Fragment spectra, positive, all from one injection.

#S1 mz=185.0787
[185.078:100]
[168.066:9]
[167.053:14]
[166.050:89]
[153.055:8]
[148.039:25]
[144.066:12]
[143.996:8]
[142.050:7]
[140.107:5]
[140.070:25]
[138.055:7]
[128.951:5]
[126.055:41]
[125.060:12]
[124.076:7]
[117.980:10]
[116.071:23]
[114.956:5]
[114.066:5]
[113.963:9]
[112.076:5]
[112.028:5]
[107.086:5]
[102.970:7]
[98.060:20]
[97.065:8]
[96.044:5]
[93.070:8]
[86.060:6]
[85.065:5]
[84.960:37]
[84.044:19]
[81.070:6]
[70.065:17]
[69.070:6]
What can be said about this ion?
Small ions: 144.066 C6H10NO3+, 142.050 C6H8NO3+, 116.071 C5H10NO2+, 69.070 C5H9+. Elutes at 26 s.

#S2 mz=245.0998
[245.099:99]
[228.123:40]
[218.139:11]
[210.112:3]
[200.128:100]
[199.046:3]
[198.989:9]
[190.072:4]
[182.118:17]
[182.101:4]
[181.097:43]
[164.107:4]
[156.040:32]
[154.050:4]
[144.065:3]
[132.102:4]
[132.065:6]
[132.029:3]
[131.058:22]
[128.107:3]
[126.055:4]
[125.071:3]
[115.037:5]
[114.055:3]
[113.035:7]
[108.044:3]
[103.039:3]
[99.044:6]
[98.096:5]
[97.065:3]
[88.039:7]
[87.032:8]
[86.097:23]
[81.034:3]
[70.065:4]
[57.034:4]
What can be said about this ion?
Small ions: 88.039 C3H6NO2+, 86.097 C5H12N+. Possible markers: 86.097 (leucine or isoleucine immonium). Elutes at 29 s.

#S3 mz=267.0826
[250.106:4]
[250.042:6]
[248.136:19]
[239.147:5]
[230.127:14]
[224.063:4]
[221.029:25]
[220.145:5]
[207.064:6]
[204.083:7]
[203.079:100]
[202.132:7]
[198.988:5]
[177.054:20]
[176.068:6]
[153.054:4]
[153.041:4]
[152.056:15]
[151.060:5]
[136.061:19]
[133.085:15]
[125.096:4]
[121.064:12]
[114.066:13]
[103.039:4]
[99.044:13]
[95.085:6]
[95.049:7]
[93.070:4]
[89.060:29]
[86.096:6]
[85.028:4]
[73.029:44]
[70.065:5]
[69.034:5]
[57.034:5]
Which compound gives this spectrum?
Small ions: 114.066 C4H8N3O+, 95.085 C7H11+, 89.060 C4H9O2+, 73.029 C3H5O2+. Possible markers: 89.060 (polyethylene glycol unit). Elutes at 29 s.

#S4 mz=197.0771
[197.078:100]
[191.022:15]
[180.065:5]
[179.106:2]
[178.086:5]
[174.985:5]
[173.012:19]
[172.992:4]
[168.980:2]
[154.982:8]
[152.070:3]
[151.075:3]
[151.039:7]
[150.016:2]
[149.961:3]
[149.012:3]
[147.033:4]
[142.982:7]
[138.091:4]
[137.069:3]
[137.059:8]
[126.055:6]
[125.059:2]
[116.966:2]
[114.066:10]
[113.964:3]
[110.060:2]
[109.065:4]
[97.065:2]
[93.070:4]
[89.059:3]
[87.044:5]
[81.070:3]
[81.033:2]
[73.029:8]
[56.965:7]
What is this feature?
Ion formula probably C8H14NaO4+. A better scan would help confirm this. Elutes at 29 s.

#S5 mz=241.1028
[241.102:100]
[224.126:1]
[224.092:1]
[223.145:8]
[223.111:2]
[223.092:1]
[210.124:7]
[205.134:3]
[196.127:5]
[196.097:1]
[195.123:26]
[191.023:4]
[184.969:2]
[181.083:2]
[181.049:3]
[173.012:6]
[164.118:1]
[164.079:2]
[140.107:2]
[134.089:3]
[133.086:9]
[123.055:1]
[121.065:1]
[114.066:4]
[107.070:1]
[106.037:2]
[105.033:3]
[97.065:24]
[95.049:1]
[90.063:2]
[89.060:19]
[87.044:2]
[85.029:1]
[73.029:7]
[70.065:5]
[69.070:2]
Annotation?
Small ions: 107.070 C4H11O3+, 89.060 C4H9O2+, 87.044 C4H7O2+, 73.029 C3H5O2+, 70.065 C4H8N+, 69.070 C5H9+. Possible markers: 89.060 (polyethylene glycol unit), 70.065 (proline immonium). Elutes at 31 s.

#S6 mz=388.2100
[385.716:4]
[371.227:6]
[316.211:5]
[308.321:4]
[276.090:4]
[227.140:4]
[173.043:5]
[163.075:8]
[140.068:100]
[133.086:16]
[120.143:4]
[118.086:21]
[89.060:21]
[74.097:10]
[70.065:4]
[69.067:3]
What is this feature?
Ion formula probably C22H30NO5+. A better scan would help confirm this. Much of the strong signal is not assigned to this ion. Elutes at 27 s.

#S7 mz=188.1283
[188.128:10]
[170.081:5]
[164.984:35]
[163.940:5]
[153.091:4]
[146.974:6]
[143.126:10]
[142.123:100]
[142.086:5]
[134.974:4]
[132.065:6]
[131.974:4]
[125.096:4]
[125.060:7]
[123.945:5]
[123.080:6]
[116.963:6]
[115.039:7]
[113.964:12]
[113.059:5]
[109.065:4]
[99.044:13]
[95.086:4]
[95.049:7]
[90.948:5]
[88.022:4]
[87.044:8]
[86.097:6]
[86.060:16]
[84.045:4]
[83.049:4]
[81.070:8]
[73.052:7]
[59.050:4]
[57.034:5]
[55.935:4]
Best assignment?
Likely formula C9H17NO3 ([M+H]+, ion C9H18NO3+). Elutes at 31 s.
Peaks:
188.128 = precursor
142.123 = C8H16NO+ (loss of CH2O2)
142.086 = C7H12NO2+ (loss of C2H6O)
132.065 = C5H10NO3+ (loss of C4H8)
125.096 = C8H13O+ (loss of CH5NO2)
125.060 = C7H9O2+ (loss of C2H9NO)
123.080 = C8H11O+ (loss of CH7NO2)
115.039 = C5H7O3+ (loss of C4H11N)
113.059 = C6H9O2+ (loss of C3H9NO)
109.065 = C7H9O+ (loss of C2H9NO2)
99.044 = C5H7O2+ (loss of C4H11NO)
95.049 = C6H7O+ (loss of C3H11NO2)
87.044 = C4H7O2+ (loss of C5H11NO)
86.097 = C5H12N+ (loss of C4H6O3)
86.060 = C4H8NO+ (loss of C5H10O2)
84.045 = C4H6NO+ (loss of C5H12O2)
83.049 = C5H7O+ (loss of C4H11NO2)
81.070 = C6H9+ (loss of C3H9NO3)
59.050 = C3H7O+ (loss of C6H11NO2)
57.034 = C3H5O+ (loss of C6H13NO2)

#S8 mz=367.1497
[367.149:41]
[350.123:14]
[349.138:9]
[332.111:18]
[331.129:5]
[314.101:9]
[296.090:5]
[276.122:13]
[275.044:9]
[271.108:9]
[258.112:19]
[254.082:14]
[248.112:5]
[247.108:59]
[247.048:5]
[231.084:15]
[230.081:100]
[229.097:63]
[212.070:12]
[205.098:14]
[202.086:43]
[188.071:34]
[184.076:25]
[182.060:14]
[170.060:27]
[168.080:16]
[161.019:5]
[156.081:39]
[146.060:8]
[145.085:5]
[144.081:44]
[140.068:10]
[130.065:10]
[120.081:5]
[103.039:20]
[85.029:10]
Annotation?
Likely 1-beta-D-Glucopyranosyl-L-tryptophan, NC(Cc1cn(C2OC(CO)C(O)C(O)C2O)c2ccccc12)C(=O)O or a close isomer (C17H22N2O7, [M+H]+). Elutes at 30 s.
Peaks:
367.149 = precursor
350.123 = C17H20NO7+ (loss of NH3)
349.138 = C17H21N2O6+ (loss of H2O)
332.111 = C17H18NO6+ (loss of H2O + NH3)
331.129 = C17H19N2O5+ (loss of 2 H2O)
314.101 = C17H16NO5+ (loss of 2 H2O + NH3)
276.122 = C15H18NO4+ (loss of C2H5NO3)
271.108 = C15H15N2O3+ (loss of C2H8O4)
258.112 = C15H16NO3+ (loss of C2H7NO4)
254.082 = C15H12NO3+ (loss of C2H11NO4)
247.108 = C13H15N2O3+ (loss of C4H8O4)
230.081 = C13H12NO3+ (loss of C4H11NO4)
229.097 = C13H13N2O2+ (loss of C4H10O5)
205.098 = C11H13N2O2+ (loss of C6H10O5)
202.086 = C12H12NO2+ (loss of C5H11NO5)
188.071 = C11H10NO2+ (loss of C6H13NO5)
184.076 = C12H10NO+ (loss of C5H13NO6)
182.060 = C12H8NO+ (loss of C5H15NO6)
170.060 = C11H8NO+ (loss of C6H15NO6)
168.080 = C12H10N+ (loss of C5H13NO7)
161.019 = C4H5N2O5+
156.081 = C11H10N+
146.060 = C9H8NO+
144.081 = C10H10N+
130.065 = C9H8N+
120.081 = C8H10N+
103.039 = C4H7O3+
85.029 = C4H5O2+
Structure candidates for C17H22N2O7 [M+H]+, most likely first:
Tryptophan 2-C-mannoside, NC(Cc1c(C2OC(CO)C(O)C(O)C2O)[nH]c2ccccc12)C(=O)O (30%)
O=C(O)C1Cc2c([nH]c3ccccc23)C(C(O)C(O)C(O)C(O)CO)N1 (12%)
1-beta-D-Glucopyranosyl-L-tryptophan, NC(Cc1cn(C2OC(CO)C(O)C(O)C2O)c2ccccc12)C(=O)O (10%)
something else (48%)

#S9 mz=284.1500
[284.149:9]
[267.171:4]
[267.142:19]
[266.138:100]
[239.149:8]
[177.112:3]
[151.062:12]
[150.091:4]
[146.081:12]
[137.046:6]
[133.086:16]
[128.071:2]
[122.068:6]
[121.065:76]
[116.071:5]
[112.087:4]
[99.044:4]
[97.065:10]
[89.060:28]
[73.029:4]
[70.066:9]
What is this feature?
Likely formula C14H21NO5 ([M+H]+, ion C14H22NO5+). Elutes at 33 s.
Peaks:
284.149 = precursor
266.138 = C14H20NO4+ (loss of H2O)
150.091 = C9H12NO+ (loss of C5H10O4)
146.081 = C6H12NO3+ (loss of C8H10O2)
137.046 = C4H9O5+ (loss of C10H13N)
133.086 = C6H13O3+ (loss of C8H9NO2)
121.065 = C8H9O+ (loss of C6H13NO4)
116.071 = C5H10NO2+ (loss of C9H12O3)
97.065 = C6H9O+ (loss of C8H13NO4)
89.060 = C4H9O2+ (loss of C10H13NO3)
70.066 = C4H8N+

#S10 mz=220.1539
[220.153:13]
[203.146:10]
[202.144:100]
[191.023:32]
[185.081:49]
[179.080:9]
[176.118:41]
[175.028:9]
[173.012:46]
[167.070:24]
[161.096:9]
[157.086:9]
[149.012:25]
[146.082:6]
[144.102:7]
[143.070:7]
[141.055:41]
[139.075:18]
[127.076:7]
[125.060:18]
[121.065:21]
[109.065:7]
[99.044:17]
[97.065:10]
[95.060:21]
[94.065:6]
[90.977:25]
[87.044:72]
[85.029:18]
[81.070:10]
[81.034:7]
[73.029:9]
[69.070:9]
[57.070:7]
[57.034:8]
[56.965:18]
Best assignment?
Likely formula C10H21NO4 ([M+H]+, ion C10H22NO4+). Elutes at 31 s.

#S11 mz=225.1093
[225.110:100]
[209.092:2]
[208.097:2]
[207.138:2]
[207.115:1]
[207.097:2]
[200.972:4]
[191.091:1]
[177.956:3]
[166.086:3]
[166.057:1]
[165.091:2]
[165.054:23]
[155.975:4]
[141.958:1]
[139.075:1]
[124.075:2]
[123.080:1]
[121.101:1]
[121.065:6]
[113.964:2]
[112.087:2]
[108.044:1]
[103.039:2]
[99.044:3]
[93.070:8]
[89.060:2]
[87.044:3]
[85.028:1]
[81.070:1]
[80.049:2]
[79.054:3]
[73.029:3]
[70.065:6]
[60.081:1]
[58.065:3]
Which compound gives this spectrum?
Small ions: 103.039 C4H7O3+, 89.060 C4H9O2+, 87.044 C4H7O2+, 85.028 C4H5O2+, 81.070 C6H9+, 80.049 C5H6N+, 73.029 C3H5O2+, 60.081 C3H10N+, 58.065 C3H8N+. Elutes at 30 s.

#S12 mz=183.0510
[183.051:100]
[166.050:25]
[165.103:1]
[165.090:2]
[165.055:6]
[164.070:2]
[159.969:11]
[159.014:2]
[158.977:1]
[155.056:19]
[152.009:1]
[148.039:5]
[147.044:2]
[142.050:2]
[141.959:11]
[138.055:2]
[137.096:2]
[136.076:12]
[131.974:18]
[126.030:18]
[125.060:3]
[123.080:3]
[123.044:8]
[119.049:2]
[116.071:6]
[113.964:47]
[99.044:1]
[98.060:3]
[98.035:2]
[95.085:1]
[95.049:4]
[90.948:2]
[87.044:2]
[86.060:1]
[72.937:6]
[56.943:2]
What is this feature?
Ion formula probably C6H7N4O3+. Elutes at 27 s.

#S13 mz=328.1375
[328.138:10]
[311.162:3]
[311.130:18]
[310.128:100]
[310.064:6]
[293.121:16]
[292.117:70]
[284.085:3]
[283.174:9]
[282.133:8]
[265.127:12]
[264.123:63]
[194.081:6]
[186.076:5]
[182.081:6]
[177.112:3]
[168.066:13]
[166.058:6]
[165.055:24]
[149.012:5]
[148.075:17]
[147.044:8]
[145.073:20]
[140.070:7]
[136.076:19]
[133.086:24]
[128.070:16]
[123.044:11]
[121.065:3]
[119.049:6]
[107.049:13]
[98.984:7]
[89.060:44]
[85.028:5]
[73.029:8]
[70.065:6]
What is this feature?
Ion formula probably C15H22NO7+. Elutes at 26 s.
Peaks:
328.138 = precursor
310.128 = C15H20NO6+ (loss of H2O)
292.117 = C15H18NO5+ (loss of 2 H2O)
282.133 = C14H20NO5+ (loss of CH2O2)
264.123 = C14H18NO4+ (loss of CH2O2 + H2O)
194.081 = C10H12NO3+ (loss of C5H10O4)
186.076 = C8H12NO4+ (loss of C7H10O3)
182.081 = C9H12NO3+ (loss of C6H10O4)
168.066 = C8H10NO3+ (loss of C7H12O4)
165.055 = C9H9O3+ (loss of C6H13NO4)
148.075 = C9H10NO+ (loss of C6H12O6)
147.044 = C9H7O2+ (loss of C6H15NO5)
140.070 = C7H10NO2+ (loss of C8H12O5)
136.076 = C8H10NO+ (loss of C7H12O6)
133.086 = C6H13O3+ (loss of C9H9NO4)
128.070 = C6H10NO2+
123.044 = C7H7O2+
119.049 = C8H7O+
107.049 = C7H7O+
89.060 = C4H9O2+
85.028 = C4H5O2+
73.029 = C3H5O2+
70.065 = C4H8N+

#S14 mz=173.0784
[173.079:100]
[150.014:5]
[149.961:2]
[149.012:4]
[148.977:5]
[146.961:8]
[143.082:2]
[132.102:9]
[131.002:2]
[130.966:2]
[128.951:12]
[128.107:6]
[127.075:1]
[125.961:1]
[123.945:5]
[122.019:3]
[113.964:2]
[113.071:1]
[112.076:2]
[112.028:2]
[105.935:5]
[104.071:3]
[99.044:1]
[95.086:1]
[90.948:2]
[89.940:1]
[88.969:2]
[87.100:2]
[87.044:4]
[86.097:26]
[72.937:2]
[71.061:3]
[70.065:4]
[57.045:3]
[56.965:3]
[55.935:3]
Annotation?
Small ions: 113.071 C5H9N2O+, 104.071 C4H10NO2+, 71.061 C3H7N2+, 70.065 C4H8N+, 57.045 C2H5N2+. Elutes at 26 s.

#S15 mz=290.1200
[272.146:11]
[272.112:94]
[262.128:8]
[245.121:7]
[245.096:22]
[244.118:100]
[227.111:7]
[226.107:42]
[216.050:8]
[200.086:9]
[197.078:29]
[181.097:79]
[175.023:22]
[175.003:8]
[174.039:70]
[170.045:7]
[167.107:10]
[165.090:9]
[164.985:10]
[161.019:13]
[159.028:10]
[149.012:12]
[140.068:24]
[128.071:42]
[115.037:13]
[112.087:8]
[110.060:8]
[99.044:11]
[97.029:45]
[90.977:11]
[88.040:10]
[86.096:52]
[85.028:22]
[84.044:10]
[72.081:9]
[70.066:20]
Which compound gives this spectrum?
Small ions: 88.040 C3H6NO2+, 86.096 C5H12N+, 85.028 C4H5O2+, 84.044 C4H6NO+, 72.081 C4H10N+, 70.066 C4H8N+. Possible markers: 86.096 (leucine or isoleucine immonium), 70.066 (proline immonium). Elutes at 27 s.

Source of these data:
Sample origin: Homo sapiens
Mass spectrometer: Q Exactive
This injection: material: feces; extract: ethanol-water (9:1); method: C18 reverse phase, positive ESI, Q Exactive; time: day 5
Tags: SEED, untargeted metabolomics, fecal
Repository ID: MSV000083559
